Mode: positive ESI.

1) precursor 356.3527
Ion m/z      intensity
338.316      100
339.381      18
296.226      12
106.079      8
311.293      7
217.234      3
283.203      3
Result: Ion formula C22H46NO2+; adduct and structure open. RT 22.9 min.

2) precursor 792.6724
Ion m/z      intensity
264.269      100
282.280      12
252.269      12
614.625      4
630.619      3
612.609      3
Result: Likely the lipid HexCer 42:2;O2 (C48H91NO8, [M+H-H2O]+). Estimated probability 0.82. RT 23.6 min.
Assigned peaks: 252.269: C17H34N+; 264.269: C18H34N+; 282.280: C18H36NO+; 614.625: C42H80NO+

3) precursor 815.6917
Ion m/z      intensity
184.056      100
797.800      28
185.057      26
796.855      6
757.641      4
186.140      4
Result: Ion formula probably C47H94N2O6P+. The selected precursor is its M+2 isotope peak. RT 23.5 min.

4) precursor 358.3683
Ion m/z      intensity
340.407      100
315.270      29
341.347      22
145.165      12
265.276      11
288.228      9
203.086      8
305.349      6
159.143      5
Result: Ion formula probably C22H48NO2+. Much of the strong signal is not assigned to this ion. RT 23.6 min.

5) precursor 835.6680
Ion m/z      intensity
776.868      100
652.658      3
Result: Ion formula C47H93N2NaO6P+; adduct and structure open. This scan alone may not settle the call. RT 23.6 min.

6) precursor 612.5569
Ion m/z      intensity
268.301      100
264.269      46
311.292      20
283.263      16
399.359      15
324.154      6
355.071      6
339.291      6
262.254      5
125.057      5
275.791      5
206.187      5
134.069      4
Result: Ion formula probably C37H74NO5+. Estimated probability 0.81. RT 23.5 min.
Assigned peaks: 262.254: C18H32N+; 264.269: C18H34N+; 268.301: C18H38N+; 283.263: C18H35O2+; 339.291: C21H39O3+

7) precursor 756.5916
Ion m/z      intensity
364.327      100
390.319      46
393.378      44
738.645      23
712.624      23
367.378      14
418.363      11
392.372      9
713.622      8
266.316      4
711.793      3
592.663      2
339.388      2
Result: Ion formula probably C43H83NO7P+. This scan alone may not settle the call. RT 23.3 min.

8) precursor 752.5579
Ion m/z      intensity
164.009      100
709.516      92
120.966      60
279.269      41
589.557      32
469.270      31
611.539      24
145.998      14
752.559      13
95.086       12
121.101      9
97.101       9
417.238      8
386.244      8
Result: Ion formula probably C41H80NNaO7P+. This scan alone may not settle the call. Estimated probability 0.87. RT 23.1 min.
Assigned peaks: 95.086: C7H11+; 97.101: C7H13+; 121.101: C9H13+; 145.998: C2H6NNaO3P+; 164.009: C2H8NNaO4P+; 279.269: C19H35O+; 386.244: C18H38NNaO4P+; 417.238: C19H39NaO6P+; 469.270: C23H43NaO6P+; 589.557: C39H73O3+; 611.539: C39H72NaO3+; 709.516: C39H75NaO7P+ loss of C2H5N; 752.559: precursor

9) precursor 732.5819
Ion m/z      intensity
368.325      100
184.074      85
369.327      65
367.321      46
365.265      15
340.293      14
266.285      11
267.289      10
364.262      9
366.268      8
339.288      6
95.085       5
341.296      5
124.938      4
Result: Ion formula probably C41H81NO7P+. The selected precursor is its M+2 isotope peak. RT 23.1 min.

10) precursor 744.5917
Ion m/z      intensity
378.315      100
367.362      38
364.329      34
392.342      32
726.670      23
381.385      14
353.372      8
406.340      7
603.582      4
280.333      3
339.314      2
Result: Ion formula probably C42H83NO7P+. This scan alone may not settle the call. Estimated probability 0.69. RT 23.6 min.
Assigned peaks: 378.315: C20H45NO3P+

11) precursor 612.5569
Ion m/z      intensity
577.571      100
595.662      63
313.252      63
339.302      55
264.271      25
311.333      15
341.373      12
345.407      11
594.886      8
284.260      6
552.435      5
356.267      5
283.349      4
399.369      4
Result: Ion formula probably C37H74NO5+. Much of the strong signal is not assigned to this ion. RT 23.6 min.

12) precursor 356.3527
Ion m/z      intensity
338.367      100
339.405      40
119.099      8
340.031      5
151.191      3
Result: Ion formula C22H46NO2+; adduct and structure open. Much of the strong signal is not assigned to this ion. RT 23.1 min.

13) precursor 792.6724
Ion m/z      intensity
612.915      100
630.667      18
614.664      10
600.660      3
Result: Ion formula C48H90NO7+; adduct and structure open. This scan alone may not settle the call. Much of the strong signal is not assigned to this ion. RT 23.6 min.

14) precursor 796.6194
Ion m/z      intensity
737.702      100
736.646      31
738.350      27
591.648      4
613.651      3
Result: Ion formula probably C44H88NNaO7P+. This scan alone may not settle the call. Much of the strong signal is not assigned to this ion. RT 23.0 min.

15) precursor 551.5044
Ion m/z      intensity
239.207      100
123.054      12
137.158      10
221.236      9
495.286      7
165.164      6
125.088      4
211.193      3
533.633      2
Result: Ion formula C35H67O4+; adduct and structure open. This scan alone may not settle the call. Much of the strong signal is not assigned to this ion. RT 23.4 min.

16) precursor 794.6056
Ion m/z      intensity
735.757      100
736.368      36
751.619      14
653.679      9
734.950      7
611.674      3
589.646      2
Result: Ion formula C44H86NNaO7P+; adduct and structure open. This scan alone may not settle the call. Much of the strong signal is not assigned to this ion. RT 22.8 min.

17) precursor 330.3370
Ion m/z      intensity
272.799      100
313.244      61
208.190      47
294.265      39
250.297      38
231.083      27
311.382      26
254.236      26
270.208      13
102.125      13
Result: Ion formula probably C20H44NO2+. Much of the strong signal is not assigned to this ion. RT 23.2 min.

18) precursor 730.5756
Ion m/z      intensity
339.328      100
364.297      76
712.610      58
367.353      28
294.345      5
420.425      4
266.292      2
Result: Ion formula probably C41H81NO7P+. This scan alone may not settle the call. RT 23.2 min.

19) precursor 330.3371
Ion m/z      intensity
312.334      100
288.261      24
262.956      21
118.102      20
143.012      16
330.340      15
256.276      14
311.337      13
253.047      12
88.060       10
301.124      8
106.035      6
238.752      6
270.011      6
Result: Ion formula probably C20H44NO2+. Much of the strong signal is not assigned to this ion. RT 23.5 min.

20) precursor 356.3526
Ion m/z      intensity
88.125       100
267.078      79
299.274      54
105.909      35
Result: Ion formula C22H46NO2+; adduct and structure open. Much of the strong signal is not assigned to this ion. RT 23.4 min.

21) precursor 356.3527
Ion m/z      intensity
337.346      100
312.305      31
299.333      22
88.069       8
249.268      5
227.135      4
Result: Ion formula probably C22H46NO2+. Much of the strong signal is not assigned to this ion. RT 23.6 min.

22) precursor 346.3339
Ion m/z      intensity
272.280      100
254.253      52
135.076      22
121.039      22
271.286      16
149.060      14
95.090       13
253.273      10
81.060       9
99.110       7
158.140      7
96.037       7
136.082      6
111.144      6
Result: Low-mass fragments fit 121.039 C6H5N2O+. RT 22.8 min.

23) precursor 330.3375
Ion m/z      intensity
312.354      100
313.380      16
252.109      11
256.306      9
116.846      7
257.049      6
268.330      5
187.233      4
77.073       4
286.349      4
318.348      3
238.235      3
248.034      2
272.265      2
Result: Ion formula C20H44NO2+; adduct and structure open. This scan alone may not settle the call. Much of the strong signal is not assigned to this ion. RT 23.0 min.

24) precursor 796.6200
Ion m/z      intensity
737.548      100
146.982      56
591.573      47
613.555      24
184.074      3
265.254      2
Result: Ion formula probably C44H88NNaO7P+. Estimated probability 0.80. RT 23.2 min.
Assigned peaks: 146.982: C2H5NaO4P+; 591.573: C39H75O3+; 737.548: C41H79NaO7P+ loss of C3H9N

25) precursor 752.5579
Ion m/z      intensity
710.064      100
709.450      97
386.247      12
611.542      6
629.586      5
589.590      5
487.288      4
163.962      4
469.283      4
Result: Ion formula probably C41H80NNaO7P+. This scan alone may not settle the call. Much of the strong signal is not assigned to this ion. RT 23.1 min.

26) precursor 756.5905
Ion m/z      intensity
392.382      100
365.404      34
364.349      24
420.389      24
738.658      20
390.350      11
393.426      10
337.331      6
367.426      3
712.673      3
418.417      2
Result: Ion formula C43H83NO7P+; adduct and structure open. This scan alone may not settle the call. Much of the strong signal is not assigned to this ion. RT 23.4 min.

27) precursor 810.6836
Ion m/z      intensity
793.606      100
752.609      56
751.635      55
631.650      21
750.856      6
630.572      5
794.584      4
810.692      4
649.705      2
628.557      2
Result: Ion formula probably C48H92NO8+. This scan alone may not settle the call. RT 23.6 min.

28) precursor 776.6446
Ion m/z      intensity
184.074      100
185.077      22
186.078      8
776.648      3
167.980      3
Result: Likely the lipid PC O-36:1 (C44H88NO7P, [M+H]+). The selected precursor is its M+2 isotope peak. Estimated probability 0.77. RT 23.1 min.

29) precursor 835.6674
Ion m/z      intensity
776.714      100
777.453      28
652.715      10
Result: Ion formula probably C47H93N2NaO6P+. This scan alone may not settle the call. Much of the strong signal is not assigned to this ion. RT 23.3 min.

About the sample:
Source: Homo sapiens
Acquired on: LTQ Orbitrap Velos
Time: 48 h
Treatment: viral protein NSP1 plasmid
Strain: HEK293T
Material: cells
Data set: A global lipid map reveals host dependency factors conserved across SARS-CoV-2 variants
